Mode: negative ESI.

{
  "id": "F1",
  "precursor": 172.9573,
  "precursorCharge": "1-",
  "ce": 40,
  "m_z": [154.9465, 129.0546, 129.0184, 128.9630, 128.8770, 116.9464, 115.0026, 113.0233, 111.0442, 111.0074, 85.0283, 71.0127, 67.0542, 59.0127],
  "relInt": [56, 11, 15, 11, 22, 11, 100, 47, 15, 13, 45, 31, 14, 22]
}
Precursor loses H2O to 154.9465. The spectrum may be mixed. RT 2.6 min.

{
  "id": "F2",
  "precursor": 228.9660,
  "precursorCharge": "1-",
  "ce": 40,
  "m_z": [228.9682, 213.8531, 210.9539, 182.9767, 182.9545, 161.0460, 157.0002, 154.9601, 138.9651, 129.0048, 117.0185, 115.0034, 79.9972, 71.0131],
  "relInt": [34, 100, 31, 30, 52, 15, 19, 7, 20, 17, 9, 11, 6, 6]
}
Reads as inorganic or metal-containing ion. A better scan would help confirm this. Estimated probability 0.78. The spectrum may be mixed. RT 2.6 min.

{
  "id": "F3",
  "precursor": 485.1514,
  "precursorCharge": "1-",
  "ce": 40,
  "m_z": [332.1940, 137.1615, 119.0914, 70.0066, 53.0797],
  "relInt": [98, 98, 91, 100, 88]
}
Best ion formula, uncertain: C18H29O15-. Much of the strong signal is not assigned to this ion. RT 2.6 min.

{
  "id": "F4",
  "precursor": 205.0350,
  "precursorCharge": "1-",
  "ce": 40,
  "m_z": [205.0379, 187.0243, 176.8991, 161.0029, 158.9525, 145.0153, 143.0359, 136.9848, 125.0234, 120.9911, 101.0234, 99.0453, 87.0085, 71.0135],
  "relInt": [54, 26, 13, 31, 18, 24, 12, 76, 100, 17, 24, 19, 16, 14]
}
Not annotated. RT 2.6 min.

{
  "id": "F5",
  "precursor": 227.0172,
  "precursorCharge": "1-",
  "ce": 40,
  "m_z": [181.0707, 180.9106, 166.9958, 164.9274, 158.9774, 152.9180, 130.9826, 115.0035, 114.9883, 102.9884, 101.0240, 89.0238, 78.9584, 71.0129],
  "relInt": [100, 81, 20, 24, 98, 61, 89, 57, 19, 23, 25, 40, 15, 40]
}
Reads as inorganic or metal-containing ion. A better scan would help confirm this. Estimated probability 0.78. The spectrum may be mixed. RT 2.6 min.

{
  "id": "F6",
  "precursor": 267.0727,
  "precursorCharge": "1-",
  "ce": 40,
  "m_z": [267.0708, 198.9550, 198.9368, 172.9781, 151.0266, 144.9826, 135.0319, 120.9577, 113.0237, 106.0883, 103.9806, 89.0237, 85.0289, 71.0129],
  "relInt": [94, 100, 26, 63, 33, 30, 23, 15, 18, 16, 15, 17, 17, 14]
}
Best ion formula, uncertain: C10H11N4O5-. Much of the strong signal is not assigned to this ion. RT 2.6 min.

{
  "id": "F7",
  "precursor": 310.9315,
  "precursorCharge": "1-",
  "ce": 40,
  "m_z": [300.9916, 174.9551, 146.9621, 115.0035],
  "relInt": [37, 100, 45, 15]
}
Reads as inorganic or metal-containing ion. Estimated probability 0.65. RT 2.6 min.

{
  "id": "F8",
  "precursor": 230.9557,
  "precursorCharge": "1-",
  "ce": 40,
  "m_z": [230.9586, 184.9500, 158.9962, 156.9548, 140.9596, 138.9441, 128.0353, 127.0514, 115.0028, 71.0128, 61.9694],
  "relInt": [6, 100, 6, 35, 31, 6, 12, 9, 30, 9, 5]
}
Precursor loses CH2O2 to 184.9500, C2H2O3 to 156.9548. The spectrum may be mixed. RT 2.6 min.

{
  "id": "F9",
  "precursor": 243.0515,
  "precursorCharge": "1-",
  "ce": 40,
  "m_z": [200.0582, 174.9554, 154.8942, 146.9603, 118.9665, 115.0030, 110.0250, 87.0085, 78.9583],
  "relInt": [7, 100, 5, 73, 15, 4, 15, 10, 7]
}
Reads as inorganic or metal-containing ion. Estimated probability 0.80. The spectrum may be mixed. RT 2.6 min.

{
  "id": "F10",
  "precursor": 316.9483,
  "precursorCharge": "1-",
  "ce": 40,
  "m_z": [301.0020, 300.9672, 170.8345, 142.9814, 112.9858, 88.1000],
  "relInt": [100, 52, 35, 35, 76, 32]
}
Reads as inorganic or metal-containing ion. Estimated probability 0.65. The spectrum may be mixed. RT 2.6 min.

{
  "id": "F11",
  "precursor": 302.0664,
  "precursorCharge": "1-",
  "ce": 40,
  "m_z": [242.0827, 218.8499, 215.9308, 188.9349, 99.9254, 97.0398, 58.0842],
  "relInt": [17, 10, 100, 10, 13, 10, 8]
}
Best ion formula, uncertain: C10H13ClN5O4-. Much of the strong signal is not assigned to this ion. RT 2.6 min.

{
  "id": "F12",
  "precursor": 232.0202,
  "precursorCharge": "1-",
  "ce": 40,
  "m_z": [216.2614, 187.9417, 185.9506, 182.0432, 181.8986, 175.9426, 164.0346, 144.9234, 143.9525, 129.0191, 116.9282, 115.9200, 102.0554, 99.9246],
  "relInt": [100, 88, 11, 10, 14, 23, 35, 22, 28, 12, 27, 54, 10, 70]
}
Reads as inorganic or metal-containing ion. Estimated probability 0.80. The spectrum may be mixed. RT 2.6 min.

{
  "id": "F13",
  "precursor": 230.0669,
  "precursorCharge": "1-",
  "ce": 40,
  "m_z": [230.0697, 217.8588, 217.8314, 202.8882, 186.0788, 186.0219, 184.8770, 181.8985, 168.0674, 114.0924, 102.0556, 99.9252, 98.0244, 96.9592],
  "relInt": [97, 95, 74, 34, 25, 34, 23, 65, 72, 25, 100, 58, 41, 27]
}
Precursor loses C5H8O4 to 98.0244. RT 2.6 min.

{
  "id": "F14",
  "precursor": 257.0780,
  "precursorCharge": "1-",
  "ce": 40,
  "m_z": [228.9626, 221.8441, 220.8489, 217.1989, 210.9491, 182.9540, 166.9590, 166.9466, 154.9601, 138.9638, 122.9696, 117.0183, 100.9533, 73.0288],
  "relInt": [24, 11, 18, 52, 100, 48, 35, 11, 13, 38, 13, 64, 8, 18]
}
Reads as inorganic or metal-containing ion. A better scan would help confirm this. Estimated probability 0.78. The spectrum may be mixed. RT 2.6 min.

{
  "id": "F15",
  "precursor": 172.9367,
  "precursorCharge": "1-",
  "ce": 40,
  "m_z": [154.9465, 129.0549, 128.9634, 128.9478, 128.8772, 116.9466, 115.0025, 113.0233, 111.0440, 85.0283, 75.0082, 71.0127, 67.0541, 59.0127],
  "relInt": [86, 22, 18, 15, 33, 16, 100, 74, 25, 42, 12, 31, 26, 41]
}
Unknown. The spectrum may be mixed. RT 2.6 min.

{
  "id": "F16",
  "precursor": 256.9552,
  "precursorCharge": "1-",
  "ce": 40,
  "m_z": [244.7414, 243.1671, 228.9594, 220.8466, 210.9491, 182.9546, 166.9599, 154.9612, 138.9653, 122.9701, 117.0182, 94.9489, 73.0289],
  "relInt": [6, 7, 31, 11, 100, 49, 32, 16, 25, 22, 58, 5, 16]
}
Reads as inorganic or metal-containing ion. Estimated probability 0.80. The spectrum may be mixed. RT 2.7 min.

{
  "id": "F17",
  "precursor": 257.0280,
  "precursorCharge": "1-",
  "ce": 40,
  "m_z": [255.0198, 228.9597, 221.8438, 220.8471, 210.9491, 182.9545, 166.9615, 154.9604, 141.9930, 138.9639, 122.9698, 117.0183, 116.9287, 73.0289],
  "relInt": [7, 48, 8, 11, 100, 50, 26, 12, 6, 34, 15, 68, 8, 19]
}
Reads as inorganic or metal-containing ion. Estimated probability 0.80. The spectrum may be mixed. RT 2.7 min.

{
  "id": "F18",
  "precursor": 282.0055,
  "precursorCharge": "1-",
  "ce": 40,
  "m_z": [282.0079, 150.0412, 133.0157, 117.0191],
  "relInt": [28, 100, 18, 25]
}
Composition C9H9NNaO6S-; not identified further. This ion alone may not settle the call. The spectrum may be mixed. RT 2.7 min.

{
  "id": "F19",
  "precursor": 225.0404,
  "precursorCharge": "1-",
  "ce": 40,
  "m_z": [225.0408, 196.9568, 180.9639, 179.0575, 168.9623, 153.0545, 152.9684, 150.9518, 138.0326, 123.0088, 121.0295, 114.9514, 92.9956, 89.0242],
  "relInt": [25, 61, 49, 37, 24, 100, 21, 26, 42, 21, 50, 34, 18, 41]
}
Best ion formula, uncertain: C10H9O6-. This spectrum alone may not be enough to confirm it. The spectrum may be mixed. RT 2.7 min.

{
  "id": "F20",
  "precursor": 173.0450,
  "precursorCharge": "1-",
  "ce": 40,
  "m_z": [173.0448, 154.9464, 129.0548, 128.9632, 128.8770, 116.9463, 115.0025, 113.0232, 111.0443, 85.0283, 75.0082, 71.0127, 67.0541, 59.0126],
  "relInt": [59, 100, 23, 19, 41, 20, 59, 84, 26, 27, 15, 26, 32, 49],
  "assignment": ["C7H9O5- precursor", "", "C6H9O3- (CO2 lost)", "", "", "", "C4H3O4- (C3H6O lost)", "C5H5O3- (C2H4O2 lost)", "C6H7O2- (CH2O3 lost)", "C4H5O2- (C3H4O3 lost)", "C2H3O3- (C5H6O2 lost)", "C3H3O2-", "C5H7-", "C2H3O2-"]
}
Best ion formula, uncertain: C7H9O5-. Estimated probability 0.85. The spectrum may be mixed. RT 2.7 min.

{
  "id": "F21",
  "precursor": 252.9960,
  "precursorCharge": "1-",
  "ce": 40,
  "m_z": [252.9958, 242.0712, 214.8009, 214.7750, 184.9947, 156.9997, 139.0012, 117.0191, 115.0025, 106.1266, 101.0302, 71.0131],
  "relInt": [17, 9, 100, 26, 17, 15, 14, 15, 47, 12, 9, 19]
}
No annotation. RT 2.7 min.

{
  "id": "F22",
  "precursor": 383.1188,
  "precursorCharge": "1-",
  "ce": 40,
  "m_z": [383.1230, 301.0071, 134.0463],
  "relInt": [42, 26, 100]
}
Best ion formula, uncertain: C14H23O12-. A better scan would help confirm this. Much of the strong signal is not assigned to this ion. RT 2.7 min.

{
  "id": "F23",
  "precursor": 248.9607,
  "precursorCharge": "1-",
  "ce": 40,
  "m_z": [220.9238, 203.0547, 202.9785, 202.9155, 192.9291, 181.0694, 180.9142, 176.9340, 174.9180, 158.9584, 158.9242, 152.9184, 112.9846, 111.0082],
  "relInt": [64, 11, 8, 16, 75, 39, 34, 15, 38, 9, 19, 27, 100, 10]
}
Reads as inorganic or metal-containing ion. Estimated probability 0.80. The spectrum may be mixed. RT 2.7 min.

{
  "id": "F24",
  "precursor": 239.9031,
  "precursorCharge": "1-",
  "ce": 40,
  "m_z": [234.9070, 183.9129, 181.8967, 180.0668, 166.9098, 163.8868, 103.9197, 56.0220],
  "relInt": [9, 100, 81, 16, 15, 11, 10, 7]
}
Reads as inorganic or metal-containing ion. Estimated probability 0.80. RT 2.7 min.

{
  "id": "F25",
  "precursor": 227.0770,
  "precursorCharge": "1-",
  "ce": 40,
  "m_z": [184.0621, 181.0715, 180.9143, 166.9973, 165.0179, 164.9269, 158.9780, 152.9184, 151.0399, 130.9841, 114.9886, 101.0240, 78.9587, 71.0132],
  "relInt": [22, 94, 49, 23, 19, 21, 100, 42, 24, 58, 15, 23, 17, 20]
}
Composition C7H15O8-; not identified further. A better scan would help confirm this. Much of the strong signal is not assigned to this ion. The spectrum may be mixed. RT 2.7 min.

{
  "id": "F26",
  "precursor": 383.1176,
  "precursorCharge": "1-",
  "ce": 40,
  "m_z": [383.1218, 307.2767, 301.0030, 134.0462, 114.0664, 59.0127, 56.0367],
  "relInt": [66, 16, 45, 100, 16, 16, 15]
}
Not annotated. RT 2.7 min.

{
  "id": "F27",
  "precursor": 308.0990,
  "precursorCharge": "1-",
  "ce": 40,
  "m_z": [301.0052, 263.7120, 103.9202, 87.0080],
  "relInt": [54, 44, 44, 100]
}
Best ion formula, uncertain: C11H18NO9-. RT 2.7 min.

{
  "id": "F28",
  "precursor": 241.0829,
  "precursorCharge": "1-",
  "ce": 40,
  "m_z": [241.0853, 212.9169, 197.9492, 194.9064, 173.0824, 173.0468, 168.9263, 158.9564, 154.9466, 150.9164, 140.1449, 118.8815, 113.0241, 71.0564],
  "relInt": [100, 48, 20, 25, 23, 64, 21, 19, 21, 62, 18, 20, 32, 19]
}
Reads as inorganic or metal-containing ion. A better scan would help confirm this. Estimated probability 0.78. The spectrum may be mixed. RT 2.7 min.

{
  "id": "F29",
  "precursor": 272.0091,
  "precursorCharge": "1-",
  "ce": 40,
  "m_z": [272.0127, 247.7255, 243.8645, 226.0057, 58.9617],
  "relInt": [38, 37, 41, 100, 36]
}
Reads as inorganic or metal-containing ion. Estimated probability 0.65. RT 2.7 min.

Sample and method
Organism or sample type: Triticum aestivum
Mass spectrometer: Thermo Q Exactive HF-X Orbitrap
Method: negative polarity, C18
Extract: 80% methanol
Strain: Zhengmai 7698
Material: grain
Sample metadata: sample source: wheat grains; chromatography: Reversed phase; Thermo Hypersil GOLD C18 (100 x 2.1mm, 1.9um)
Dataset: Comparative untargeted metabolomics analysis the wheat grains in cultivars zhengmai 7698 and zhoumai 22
